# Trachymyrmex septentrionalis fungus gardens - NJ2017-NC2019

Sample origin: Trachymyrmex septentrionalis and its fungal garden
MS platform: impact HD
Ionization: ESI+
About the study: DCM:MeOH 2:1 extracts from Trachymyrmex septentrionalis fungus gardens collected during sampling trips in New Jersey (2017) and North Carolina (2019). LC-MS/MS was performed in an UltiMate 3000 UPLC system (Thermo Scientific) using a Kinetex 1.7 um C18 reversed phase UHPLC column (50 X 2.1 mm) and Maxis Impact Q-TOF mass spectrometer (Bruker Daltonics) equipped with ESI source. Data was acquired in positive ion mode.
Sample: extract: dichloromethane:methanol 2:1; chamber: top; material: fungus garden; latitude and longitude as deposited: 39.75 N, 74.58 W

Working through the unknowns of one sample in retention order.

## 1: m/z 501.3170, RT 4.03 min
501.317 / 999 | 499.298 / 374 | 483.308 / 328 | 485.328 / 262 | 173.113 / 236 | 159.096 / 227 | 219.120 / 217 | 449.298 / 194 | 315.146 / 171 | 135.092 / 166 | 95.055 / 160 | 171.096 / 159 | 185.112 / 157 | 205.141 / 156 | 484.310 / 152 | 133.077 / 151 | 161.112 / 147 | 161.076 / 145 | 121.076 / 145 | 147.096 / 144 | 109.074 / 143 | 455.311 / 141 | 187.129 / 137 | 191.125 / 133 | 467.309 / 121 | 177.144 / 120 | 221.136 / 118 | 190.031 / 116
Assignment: Losses from the precursor: CH2O2 to 455.311. By mass alone: 121.076 C7H9N2+. Formula: undetermined. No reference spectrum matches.

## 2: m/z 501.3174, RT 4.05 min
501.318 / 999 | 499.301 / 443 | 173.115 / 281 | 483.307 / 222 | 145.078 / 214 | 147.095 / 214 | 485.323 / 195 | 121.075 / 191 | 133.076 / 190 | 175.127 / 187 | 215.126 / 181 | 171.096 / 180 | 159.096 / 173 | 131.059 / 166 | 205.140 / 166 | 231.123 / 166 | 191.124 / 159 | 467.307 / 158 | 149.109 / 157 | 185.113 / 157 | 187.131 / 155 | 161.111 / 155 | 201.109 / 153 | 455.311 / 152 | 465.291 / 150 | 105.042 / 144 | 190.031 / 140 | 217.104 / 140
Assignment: Losses from the precursor: H2O to 483.307, CH2O2 to 455.311. By mass alone: 133.076 C8H9N2+. Formula: undetermined. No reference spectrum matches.

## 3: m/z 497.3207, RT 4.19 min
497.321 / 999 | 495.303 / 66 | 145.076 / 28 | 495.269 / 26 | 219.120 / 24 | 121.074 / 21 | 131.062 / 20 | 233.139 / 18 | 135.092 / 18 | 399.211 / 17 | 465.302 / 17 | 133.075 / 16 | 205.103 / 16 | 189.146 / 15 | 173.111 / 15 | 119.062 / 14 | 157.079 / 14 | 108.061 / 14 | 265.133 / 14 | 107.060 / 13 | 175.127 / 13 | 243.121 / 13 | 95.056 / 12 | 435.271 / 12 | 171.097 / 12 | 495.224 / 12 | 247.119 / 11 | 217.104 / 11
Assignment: By mass alone: 145.076 C9H9N2+, 135.092 C8H11N2+. Formula: undetermined. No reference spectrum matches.

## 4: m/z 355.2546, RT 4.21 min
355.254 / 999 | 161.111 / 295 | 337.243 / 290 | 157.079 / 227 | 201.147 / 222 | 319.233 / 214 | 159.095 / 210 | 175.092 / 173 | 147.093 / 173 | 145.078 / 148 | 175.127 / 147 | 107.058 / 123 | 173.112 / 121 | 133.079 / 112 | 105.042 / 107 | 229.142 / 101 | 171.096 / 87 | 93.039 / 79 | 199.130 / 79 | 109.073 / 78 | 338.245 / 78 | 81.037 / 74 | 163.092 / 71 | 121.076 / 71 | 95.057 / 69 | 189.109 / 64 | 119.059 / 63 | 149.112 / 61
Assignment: Losses from the precursor: H2O to 337.243, 2 H2O to 319.233. By mass alone: 121.076 C7H9N2+. Formula: undetermined. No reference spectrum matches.

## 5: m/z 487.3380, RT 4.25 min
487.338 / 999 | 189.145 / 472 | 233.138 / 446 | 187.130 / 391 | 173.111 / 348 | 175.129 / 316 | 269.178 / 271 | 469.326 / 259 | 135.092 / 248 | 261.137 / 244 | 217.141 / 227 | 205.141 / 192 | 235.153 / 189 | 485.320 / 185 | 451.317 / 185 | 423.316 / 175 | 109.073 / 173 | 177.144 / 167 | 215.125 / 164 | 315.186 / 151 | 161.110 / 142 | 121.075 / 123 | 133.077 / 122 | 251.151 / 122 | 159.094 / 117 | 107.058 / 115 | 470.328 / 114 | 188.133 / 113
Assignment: Losses from the precursor: H2O to 469.326, 2 H2O to 451.317. Formula: undetermined. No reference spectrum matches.

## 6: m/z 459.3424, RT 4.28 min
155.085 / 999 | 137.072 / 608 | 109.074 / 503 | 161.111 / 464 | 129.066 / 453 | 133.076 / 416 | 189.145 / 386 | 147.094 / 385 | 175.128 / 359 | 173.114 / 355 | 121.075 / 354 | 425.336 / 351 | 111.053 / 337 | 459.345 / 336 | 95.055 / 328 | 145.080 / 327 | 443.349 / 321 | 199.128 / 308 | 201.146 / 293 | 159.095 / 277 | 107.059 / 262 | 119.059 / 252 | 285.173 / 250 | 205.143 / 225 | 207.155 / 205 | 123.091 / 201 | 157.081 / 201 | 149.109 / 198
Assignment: By mass alone: 155.085 C12H11+, 133.076 C8H9N2+, 129.066 C5H9N2O2+. Formula: undetermined. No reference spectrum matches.

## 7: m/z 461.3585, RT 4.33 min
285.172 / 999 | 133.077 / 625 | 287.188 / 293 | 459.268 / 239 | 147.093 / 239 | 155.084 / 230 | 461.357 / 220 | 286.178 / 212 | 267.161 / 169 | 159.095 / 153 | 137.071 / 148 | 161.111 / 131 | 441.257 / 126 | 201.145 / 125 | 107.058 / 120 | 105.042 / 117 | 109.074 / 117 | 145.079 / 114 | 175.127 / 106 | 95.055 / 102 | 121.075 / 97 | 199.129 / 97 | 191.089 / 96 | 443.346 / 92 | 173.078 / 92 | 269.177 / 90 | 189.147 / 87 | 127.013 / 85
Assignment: By mass alone: 137.071 C7H9N2O+. Formula: undetermined. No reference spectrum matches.

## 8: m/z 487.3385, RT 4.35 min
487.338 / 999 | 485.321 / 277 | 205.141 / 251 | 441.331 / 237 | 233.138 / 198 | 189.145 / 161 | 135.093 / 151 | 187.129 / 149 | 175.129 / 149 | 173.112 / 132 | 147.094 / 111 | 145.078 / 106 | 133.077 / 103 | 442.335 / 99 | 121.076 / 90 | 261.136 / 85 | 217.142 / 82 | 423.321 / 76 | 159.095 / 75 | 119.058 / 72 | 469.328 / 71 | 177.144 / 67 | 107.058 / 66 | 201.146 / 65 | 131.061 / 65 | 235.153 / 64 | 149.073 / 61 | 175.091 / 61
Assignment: Losses from the precursor: H2O to 469.328, CH2O2 to 441.331, CH2O2 + H2O to 423.321. By mass alone: 131.061 C8H7N2+, 121.076 C7H9N2+. Formula: undetermined. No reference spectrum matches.

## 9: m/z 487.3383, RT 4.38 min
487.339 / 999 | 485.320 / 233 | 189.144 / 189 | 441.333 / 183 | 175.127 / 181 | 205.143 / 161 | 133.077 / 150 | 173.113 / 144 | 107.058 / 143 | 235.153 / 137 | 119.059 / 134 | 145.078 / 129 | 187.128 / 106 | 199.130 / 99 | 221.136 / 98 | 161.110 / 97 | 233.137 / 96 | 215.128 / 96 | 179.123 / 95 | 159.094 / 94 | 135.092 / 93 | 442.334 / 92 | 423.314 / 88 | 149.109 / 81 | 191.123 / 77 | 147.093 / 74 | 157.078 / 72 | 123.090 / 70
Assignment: Losses from the precursor: CH2O2 to 441.333. By mass alone: 135.092 C8H11N2+. Formula: undetermined. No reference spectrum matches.

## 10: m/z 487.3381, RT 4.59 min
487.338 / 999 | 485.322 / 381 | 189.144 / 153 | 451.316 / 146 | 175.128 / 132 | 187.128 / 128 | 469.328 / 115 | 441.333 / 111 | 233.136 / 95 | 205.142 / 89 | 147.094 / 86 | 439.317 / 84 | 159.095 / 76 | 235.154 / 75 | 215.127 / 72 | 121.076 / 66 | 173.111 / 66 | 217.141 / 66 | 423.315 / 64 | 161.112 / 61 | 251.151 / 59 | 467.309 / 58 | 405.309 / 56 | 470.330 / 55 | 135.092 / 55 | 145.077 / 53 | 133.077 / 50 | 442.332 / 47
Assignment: Losses from the precursor: 2 H2O to 451.316. By mass alone: 121.076 C7H9N2+. Formula: undetermined. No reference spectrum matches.

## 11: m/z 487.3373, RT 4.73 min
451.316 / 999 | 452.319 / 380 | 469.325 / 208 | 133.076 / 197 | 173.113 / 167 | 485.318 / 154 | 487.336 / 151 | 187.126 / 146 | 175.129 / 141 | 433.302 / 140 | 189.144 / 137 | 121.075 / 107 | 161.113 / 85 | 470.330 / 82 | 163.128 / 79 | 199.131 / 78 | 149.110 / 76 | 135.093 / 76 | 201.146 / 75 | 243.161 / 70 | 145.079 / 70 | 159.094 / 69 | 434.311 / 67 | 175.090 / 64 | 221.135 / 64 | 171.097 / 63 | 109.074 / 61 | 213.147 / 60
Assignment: Losses from the precursor: H2O to 469.325, 2 H2O to 451.316. By mass alone: 133.076 C8H9N2+. Formula: undetermined. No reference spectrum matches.

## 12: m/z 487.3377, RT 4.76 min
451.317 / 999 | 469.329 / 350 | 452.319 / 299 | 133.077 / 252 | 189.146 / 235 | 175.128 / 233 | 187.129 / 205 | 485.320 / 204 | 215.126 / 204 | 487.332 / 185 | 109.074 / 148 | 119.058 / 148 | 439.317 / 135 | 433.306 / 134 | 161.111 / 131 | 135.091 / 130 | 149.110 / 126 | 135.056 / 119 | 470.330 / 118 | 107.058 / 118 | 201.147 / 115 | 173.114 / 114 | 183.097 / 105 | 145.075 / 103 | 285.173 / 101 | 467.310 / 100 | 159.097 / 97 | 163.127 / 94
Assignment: Losses from the precursor: 3 H2O to 433.306. By mass alone: 135.091 C8H11N2+. Formula: undetermined. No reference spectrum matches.

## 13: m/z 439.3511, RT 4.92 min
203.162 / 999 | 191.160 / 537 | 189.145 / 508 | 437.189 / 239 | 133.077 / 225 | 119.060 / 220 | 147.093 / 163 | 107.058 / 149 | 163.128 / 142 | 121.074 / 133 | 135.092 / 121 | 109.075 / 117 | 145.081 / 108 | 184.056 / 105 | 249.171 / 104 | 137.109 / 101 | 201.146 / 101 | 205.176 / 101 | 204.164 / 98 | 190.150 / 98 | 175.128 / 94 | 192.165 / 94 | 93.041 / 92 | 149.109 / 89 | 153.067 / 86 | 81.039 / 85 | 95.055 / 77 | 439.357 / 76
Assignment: By mass alone: 135.092 C8H11N2+, 119.060 C7H7N2+. Formula: undetermined. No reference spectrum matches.

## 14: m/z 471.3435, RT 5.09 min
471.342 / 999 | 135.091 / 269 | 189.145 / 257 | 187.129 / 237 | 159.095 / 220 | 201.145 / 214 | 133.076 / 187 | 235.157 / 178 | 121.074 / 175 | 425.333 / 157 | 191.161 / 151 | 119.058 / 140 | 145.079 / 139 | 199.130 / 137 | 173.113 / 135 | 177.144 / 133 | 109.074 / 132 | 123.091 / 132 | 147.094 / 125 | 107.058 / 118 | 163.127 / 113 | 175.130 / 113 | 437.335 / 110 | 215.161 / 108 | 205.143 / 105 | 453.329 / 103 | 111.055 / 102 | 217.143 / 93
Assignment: By mass alone: 133.076 C8H9N2+, 111.055 C5H7N2O+. Formula: undetermined. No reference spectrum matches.

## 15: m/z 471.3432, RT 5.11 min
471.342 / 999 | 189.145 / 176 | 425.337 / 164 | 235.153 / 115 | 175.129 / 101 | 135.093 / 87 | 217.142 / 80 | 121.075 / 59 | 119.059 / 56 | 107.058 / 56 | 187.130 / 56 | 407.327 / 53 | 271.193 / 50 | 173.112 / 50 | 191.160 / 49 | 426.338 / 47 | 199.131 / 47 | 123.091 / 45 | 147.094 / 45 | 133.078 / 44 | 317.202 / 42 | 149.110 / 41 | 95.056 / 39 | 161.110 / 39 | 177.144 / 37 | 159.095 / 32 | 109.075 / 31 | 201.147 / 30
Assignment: Losses from the precursor: CH2O2 to 425.337, CH2O2 + H2O to 407.327. By mass alone: 123.091 C7H11N2+. Formula: undetermined. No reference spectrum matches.

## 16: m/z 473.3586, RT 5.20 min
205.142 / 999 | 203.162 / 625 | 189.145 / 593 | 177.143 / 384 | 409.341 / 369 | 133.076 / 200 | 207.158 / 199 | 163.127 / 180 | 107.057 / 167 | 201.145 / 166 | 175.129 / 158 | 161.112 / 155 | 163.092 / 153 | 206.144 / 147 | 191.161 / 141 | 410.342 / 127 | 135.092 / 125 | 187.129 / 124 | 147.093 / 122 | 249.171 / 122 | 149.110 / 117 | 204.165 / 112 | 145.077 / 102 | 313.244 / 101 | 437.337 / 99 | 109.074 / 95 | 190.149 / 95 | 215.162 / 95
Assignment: Losses from the precursor: CH2O2 + H2O to 409.341. By mass alone: 145.077 C9H9N2+, 135.092 C8H11N2+, 133.076 C8H9N2+. Formula: undetermined. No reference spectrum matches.

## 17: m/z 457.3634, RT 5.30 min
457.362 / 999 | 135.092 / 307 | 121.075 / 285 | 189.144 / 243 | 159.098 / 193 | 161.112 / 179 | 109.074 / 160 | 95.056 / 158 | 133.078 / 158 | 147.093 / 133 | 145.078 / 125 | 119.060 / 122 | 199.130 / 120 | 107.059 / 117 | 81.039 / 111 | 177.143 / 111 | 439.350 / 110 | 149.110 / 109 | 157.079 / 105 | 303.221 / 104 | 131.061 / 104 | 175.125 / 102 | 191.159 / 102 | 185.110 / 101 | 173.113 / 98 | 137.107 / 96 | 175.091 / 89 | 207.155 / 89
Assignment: By mass alone: 137.107 C8H13N2+, 131.061 C8H7N2+, 119.060 C7H7N2+. Formula: undetermined. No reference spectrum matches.

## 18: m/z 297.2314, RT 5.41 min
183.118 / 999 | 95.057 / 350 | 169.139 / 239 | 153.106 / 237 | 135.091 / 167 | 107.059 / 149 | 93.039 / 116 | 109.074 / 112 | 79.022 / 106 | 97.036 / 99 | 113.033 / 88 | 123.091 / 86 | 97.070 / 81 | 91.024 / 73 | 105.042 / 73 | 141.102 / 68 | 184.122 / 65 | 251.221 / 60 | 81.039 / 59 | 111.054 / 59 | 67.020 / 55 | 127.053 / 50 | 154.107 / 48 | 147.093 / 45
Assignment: By mass alone: 135.091 C8H11N2+, 123.091 C7H11N2+. Formula: undetermined. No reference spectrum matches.

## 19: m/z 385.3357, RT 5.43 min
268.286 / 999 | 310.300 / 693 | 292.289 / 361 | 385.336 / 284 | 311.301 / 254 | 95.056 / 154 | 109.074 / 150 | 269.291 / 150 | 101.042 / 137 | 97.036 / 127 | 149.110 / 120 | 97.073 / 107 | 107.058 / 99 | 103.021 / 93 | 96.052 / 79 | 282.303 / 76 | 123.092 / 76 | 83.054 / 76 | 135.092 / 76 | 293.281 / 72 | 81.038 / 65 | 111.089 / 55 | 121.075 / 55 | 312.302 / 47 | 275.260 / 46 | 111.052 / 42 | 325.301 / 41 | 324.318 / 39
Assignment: By mass alone: 135.092 C8H11N2+, 123.092 C7H11N2+. Formula: undetermined. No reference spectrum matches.
